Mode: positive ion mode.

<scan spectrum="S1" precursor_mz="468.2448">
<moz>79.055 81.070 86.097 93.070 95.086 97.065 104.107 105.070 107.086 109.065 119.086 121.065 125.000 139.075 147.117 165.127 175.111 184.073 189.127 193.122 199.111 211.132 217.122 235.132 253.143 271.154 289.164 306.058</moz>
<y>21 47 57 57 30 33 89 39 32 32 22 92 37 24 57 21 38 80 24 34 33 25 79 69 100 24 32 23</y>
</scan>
Low-mass fragments fit 147.117 C11H15+, 121.065 C8H9O+, 119.086 C9H11+, 109.065 C7H9O+, 107.086 C8H11+, 105.070 C8H9+, 104.107 C5H14NO+, 97.065 C6H9O+, 95.086 C7H11+, 93.070 C7H9+, 86.097 C5H12N+, 81.070 C6H9+, 79.055 C6H7+. Candidate ion formulas, none certain: C20H38NO11+ 0.48. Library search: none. Energy setting: 27.5.

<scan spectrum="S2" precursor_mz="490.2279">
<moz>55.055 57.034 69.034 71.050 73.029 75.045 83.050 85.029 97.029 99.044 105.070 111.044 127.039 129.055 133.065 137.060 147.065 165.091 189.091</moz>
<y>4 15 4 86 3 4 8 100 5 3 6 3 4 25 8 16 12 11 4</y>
<ion>"C4H7+" "C3H5O+" "" "C4H7O+" "" "" "C5H7O+" "C4H5O2+" "C5H5O2+" "" "C8H9+" "" "C6H7O3+" "C6H9O3+" "C9H9O+" "C8H9O2+" "C6H11O4+" "C10H13O2+" "C12H13O2+"</ion>
</scan>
[M+NH4]+ of C22H32O11; a weak lead is Eugenol rutinoside, C=CCc1ccc(OC2OC(COC3OC(C)C(O)C(O)C3O)C(O)C(O)C2O)c(OC)c1 or something close to it. Energy setting: 27.5.
Structure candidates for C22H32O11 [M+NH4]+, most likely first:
Eugenol rutinoside, C=CCc1ccc(OC2OC(COC3OC(C)C(O)C(O)C3O)C(O)C(O)C2O)c(OC)c1: 35%
none of these: 65%

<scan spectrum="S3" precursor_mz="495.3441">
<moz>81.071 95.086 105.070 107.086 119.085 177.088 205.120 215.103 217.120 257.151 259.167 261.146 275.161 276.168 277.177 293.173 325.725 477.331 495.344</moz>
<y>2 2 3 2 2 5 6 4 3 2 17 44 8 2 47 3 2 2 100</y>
<ion>"" "C7H11+" "C8H9+" "C8H11+" "C9H11+" "" "C11H18NaO2+" "" "C12H18NaO2+" "C15H22NaO2+" "C15H24NaO2+" "C14H22NaO3+" "C15H24NaO3+" "" "" "C15H26NaO4+" "" "" "precursor"</ion>
</scan>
C30H48NaO4+; most likely C30H48O4 as [M+Na]+. No structure assigned. Energy setting: 27.5.

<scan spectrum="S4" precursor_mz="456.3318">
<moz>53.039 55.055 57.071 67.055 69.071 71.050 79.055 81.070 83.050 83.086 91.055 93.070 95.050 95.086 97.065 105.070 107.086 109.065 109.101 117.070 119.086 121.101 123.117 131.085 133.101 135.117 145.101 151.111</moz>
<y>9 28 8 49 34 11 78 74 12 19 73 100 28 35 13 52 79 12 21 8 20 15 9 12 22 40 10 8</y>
<ion>"C4H5+" "C4H7+" "C4H9+" "C5H7+" "C5H9+" "C4H7O+" "C6H7+" "C6H9+" "C5H7O+" "C6H11+" "C7H7+" "C7H9+" "C6H7O+" "C7H11+" "C6H9O+" "C8H9+" "C8H11+" "C7H9O+" "C8H13+" "C9H9+" "C9H11+" "C9H13+" "C9H15+" "C10H11+" "C10H13+" "C10H15+" "C11H13+" "C10H15O+"</ion>
</scan>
C25H46NO6+; most likely C25H42O6 as [M+NH4]+. No structure assigned. Energy setting: 27.5.

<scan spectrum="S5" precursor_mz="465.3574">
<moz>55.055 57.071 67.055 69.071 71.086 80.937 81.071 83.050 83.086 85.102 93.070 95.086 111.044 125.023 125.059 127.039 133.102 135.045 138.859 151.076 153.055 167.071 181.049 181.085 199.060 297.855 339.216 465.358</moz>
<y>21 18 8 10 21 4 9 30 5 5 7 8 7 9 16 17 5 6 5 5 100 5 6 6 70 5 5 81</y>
<ion>"C4H7+" "C4H9+" "C5H7+" "C5H9+" "C5H11+" "" "C6H9+" "C5H7O+" "C6H11+" "C6H13+" "C7H9+" "C7H11+" "C6H7O2+" "C6H5O3+" "C7H9O2+" "C6H7O3+" "C10H13+" "C8H7O2+" "" "C9H11O2+" "C8H9O3+" "C9H11O3+" "C9H9O4+" "" "C9H11O5+" "" "C19H31O5+" "precursor"</ion>
</scan>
Tentative composition C28H49O5+. Energy setting: 27.5.

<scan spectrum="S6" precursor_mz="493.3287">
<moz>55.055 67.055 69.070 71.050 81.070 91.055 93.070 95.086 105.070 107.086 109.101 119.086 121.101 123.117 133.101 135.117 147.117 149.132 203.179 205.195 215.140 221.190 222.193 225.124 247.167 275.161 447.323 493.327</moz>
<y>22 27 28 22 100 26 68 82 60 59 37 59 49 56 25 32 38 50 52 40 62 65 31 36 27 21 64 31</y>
<ion>"C4H7+" "C5H7+" "C5H9+" "C4H7O+" "C6H9+" "C7H7+" "C7H9+" "C7H11+" "C8H9+" "C8H11+" "C8H13+" "C9H11+" "C9H13+" "C9H15+" "C10H13+" "C10H15+" "C11H15+" "C11H17+" "C15H23+" "C15H25+" "C13H20NaO+" "C15H25O+" "" "" "C14H24NaO2+" "C15H24NaO3+" "C29H44NaO2+ loss of CH2O2" "precursor"</ion>
</scan>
C30H46NaO4+; most likely C30H46O4 as [M+Na]+. No structure assigned. Likely class: Prenol lipids. Energy setting: 27.5.
Structure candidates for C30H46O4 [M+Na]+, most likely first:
enoxolone, CC1(C(=O)O)CCC2(C)CCC3(C)C(=CC(=O)C4C5(C)CCC(O)C(C)(C)C5CCC43C)C2C1: 15%
none of these: 85%

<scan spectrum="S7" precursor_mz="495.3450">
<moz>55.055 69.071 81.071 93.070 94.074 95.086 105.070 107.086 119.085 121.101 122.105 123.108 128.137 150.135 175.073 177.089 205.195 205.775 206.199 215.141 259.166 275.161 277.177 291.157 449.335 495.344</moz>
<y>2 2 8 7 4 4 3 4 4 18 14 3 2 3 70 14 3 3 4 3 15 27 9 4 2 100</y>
<ion>"" "" "C6H9+" "C7H9+" "" "C7H11+" "" "C8H11+" "C9H11+" "C9H13+" "" "" "" "" "C9H12NaO2+" "C9H14NaO2+" "C15H25+" "" "" "" "" "" "C15H26NaO3+" "C15H24NaO4+" "" "precursor"</ion>
</scan>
Tentative composition C30H48NaO4+. Energy setting: 27.5.
Structure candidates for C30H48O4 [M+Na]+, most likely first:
Corosolic acid, CC1CCC2(C(=O)O)CCC3(C)C(=CCC4C5(C)CC(O)C(O)C(C)(C)C5CCC43C)C2C1C: 35%
Triptotriterpenic acid A, CC1(C(=O)O)CC(O)C2(C)CCC3(C)C(=CCC4C5(C)CCC(O)C(C)(C)C5CCC43C)C2C1: 4%
none of these: 61%

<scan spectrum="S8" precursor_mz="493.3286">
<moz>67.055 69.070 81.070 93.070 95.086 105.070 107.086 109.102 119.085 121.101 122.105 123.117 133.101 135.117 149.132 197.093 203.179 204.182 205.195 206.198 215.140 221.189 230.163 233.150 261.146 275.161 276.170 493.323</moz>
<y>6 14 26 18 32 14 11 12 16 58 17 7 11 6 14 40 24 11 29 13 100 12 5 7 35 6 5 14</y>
<ion>"C5H7+" "C5H9+" "C6H9+" "C7H9+" "C7H11+" "C8H9+" "C8H11+" "C8H13+" "C9H11+" "C9H13+" "" "C9H15+" "C10H13+" "C10H15+" "C11H17+" "C12H14NaO+" "C15H23+" "" "C15H25+" "" "C13H20NaO+" "C15H25O+" "" "" "C14H22NaO3+" "" "" ""</ion>
</scan>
C30H46NaO4+; most likely C30H46O4 as [M+Na]+. No structure assigned. Energy setting: 27.5.

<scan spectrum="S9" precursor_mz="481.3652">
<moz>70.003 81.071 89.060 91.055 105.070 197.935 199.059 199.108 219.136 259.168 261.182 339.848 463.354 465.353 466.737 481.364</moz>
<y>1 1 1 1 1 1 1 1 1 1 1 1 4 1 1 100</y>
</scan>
Low-mass fragments fit 105.070 C8H9+, 89.060 C4H9O2+. Candidate ion formulas, none certain: C30H50NaO3+ 0.10. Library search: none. Energy setting: 27.5.

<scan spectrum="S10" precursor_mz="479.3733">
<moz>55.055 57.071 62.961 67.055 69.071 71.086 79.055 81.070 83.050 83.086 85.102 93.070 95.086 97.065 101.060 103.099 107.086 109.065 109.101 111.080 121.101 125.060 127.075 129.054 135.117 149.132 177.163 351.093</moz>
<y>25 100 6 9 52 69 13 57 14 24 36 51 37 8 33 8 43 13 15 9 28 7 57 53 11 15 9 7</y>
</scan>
Low-mass fragments fit 149.132 C11H17+, 135.117 C10H15+, 127.075 C7H11O2+, 125.060 C7H9O2+, 121.101 C9H13+, 111.080 C7H11O+, 109.101 C8H13+, 109.065 C7H9O+, 107.086 C8H11+, 101.060 C5H9O2+, 97.065 C6H9O+, 95.086 C7H11+, 93.070 C7H9+, 85.102 C6H13+, 83.086 C6H11+, 83.050 C5H7O+, 81.070 C6H9+, 79.055 C6H7+, 71.086 C5H11+, 55.055 C4H7+. No formula scored well. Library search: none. Energy setting: 27.5.

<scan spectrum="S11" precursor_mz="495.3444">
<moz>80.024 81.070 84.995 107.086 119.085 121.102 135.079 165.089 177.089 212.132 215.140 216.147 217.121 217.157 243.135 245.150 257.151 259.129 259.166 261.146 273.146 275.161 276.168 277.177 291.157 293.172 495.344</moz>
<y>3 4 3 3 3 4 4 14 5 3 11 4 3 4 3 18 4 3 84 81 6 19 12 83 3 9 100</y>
<ion>"" "C6H9+" "" "" "" "C9H13+" "C7H12NaO+" "C8H14NaO2+" "C9H14NaO2+" "" "C13H20NaO+" "" "" "C13H22NaO+" "" "" "C15H22NaO2+" "" "" "C14H22NaO3+" "C15H22NaO3+" "C15H24NaO3+" "" "C15H26NaO3+" "C15H24NaO4+" "C15H26NaO4+" "precursor"</ion>
</scan>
Tentative composition C30H48NaO4+. Energy setting: 27.5.

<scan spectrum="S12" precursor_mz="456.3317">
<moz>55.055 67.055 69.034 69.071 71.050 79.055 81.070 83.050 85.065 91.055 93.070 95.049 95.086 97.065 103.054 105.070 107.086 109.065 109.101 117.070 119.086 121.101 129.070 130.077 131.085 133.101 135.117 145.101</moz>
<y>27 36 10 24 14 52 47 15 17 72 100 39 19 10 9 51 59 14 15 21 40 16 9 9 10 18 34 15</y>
<ion>"C4H7+" "C5H7+" "C4H5O+" "C5H9+" "C4H7O+" "C6H7+" "C6H9+" "C5H7O+" "C5H9O+" "C7H7+" "C7H9+" "C6H7O+" "C7H11+" "C6H9O+" "C8H7+" "C8H9+" "C8H11+" "C7H9O+" "C8H13+" "C9H9+" "C9H11+" "C9H13+" "C10H9+" "" "C10H11+" "C10H13+" "C10H15+" "C11H13+"</ion>
</scan>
C25H46NO6+; most likely C25H42O6 as [M+NH4]+. No structure assigned. Energy setting: 27.5.

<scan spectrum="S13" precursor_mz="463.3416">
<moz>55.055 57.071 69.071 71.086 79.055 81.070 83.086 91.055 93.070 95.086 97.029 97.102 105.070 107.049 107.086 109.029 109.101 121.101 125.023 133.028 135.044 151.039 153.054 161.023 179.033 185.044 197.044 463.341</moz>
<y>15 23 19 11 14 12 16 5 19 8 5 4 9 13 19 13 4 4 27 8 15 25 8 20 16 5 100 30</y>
<ion>"C4H7+" "C4H9+" "C5H9+" "C5H11+" "C6H7+" "C6H9+" "C6H11+" "C7H7+" "C7H9+" "C7H11+" "C5H5O2+" "C7H13+" "C8H9+" "C7H7O+" "C8H11+" "C6H5O2+" "C8H13+" "C9H13+" "C6H5O3+" "C8H5O2+" "C8H7O2+" "C8H7O3+" "C8H9O3+" "C9H5O3+" "" "C8H9O5+" "C9H9O5+" "precursor"</ion>
</scan>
Tentative composition C28H47O5+. Energy setting: 27.5.

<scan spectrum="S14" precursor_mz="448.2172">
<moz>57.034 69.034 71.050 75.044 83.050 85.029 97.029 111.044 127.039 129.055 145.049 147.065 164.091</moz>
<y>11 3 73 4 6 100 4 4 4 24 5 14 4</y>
<ion>"C3H5O+" "" "C4H7O+" "C3H7O2+" "C5H7O+" "C4H5O2+" "C5H5O2+" "" "" "C6H9O3+" "C6H9O4+" "C6H11O4+" ""</ion>
</scan>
[M+NH4]+ of C20H30O10; a weak lead is CC1OC(OC2C(O)C(CO)OC(OCCc3ccccc3)C2O)C(O)C(O)C1O or something close to it. Likely class: Organooxygen compounds. Energy setting: 27.5.
Structure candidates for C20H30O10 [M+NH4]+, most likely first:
2-Phenylethyl D-rutinoside, CC1OC(OCC2OC(OCCc3ccccc3)C(O)C(O)C2O)C(O)C(O)C1O: 30%
CC1OC(OC2C(O)C(CO)OC(OCCc3ccccc3)C2O)C(O)C(O)C1O: 5%
CC1OC(OC2C(OCCc3ccccc3)OC(CO)C(O)C2O)C(O)C(O)C1O: 4%
none of these: 61%

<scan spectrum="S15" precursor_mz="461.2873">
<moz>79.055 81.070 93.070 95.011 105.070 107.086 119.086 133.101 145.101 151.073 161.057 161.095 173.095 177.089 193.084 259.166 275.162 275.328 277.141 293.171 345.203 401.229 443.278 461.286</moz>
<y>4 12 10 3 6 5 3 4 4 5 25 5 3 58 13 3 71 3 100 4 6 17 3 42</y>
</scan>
Low-mass fragments fit 107.086 C8H11+, 105.070 C8H9+, 93.070 C7H9+, 81.070 C6H9+. Candidate ion formulas, none certain: C25H42NaO6+ 0.34. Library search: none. Energy setting: 27.5.

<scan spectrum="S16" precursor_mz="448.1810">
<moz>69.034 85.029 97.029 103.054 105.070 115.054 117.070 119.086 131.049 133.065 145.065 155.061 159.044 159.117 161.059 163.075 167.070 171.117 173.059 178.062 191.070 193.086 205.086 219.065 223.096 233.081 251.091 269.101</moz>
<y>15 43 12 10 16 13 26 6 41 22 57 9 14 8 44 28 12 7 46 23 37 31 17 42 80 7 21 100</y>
<ion>"C4H5O+" "C4H5O2+" "C5H5O2+" "C8H7+" "C8H9+" "C9H7+" "C9H9+" "C9H11+" "C9H7O+" "C9H9O+" "C10H9O+" "" "C10H7O2+" "C12H15+" "C10H9O2+" "C10H11O2+" "C9H11O3+" "C13H15+" "C11H9O2+" "C10H10O3+•" "C11H11O3+" "C11H13O3+" "C12H13O3+" "C12H11O4+" "C12H15O4+" "C13H13O4+" "C13H15O5+" ""</ion>
</scan>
C19H30NO11+; most likely C19H26O11 as [M+NH4]+. No structure assigned. Energy setting: 27.5.

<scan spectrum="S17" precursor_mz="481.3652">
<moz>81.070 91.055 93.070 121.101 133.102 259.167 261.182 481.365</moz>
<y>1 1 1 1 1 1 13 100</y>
<ion>"C6H9+" "" "C7H9+" "" "" "C15H24NaO2+" "C15H26NaO2+" "precursor"</ion>
</scan>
C30H50NaO3+; most likely C30H50O3 as [M+Na]+. No structure assigned. Energy setting: 27.5.

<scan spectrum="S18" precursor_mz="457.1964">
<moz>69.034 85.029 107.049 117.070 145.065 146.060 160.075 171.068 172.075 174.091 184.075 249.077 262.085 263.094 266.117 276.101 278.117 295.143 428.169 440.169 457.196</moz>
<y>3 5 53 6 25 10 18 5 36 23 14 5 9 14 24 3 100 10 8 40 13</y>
<ion>"" "C4H5O2+" "C7H7O+" "C9H9+" "C10H9O+" "C9H8NO+" "C10H10NO+" "" "C11H10NO+" "C11H12NO+" "C12H10NO+" "" "" "C17H13NO2+•" "" "" "" "" "" "C24H26NO7+ loss of NH3" "precursor"</ion>
</scan>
C24H29N2O7+; most likely C24H28N2O7 as [M+H]+. No structure assigned. Energy setting: 27.5.
Structure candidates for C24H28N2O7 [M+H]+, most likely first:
COc1ccc2[nH]c3c(c2c1)CCNC3c1ccc(OC2OC(CO)C(O)C(O)C2O)cc1 (in silico): 19%
none of these: 81%

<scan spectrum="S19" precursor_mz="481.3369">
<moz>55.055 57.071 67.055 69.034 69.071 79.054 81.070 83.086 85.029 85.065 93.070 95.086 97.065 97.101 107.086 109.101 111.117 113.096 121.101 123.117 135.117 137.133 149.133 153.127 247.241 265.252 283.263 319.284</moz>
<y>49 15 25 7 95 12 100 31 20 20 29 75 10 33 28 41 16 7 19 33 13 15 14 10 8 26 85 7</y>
<ion>"C4H7+" "C4H9+" "C5H7+" "C4H5O+" "C5H9+" "C6H7+" "C6H9+" "C6H11+" "C4H5O2+" "C5H9O+" "C7H9+" "C7H11+" "C6H9O+" "C7H13+" "C8H11+" "C8H13+" "C8H15+" "C7H13O+" "C9H13+" "C9H15+" "C10H15+" "C10H17+" "C11H17+" "C10H17O+" "" "" "C18H35O2+" "C18H39O4+"</ion>
</scan>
C24H49O9+; most likely C24H48O9 as [M+H]+. No structure assigned. Likely class: Fatty Acyls. Energy setting: 27.5.

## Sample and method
Source given for the study: Illicium henryi
Mass spectrometer: Q Exactive
Title: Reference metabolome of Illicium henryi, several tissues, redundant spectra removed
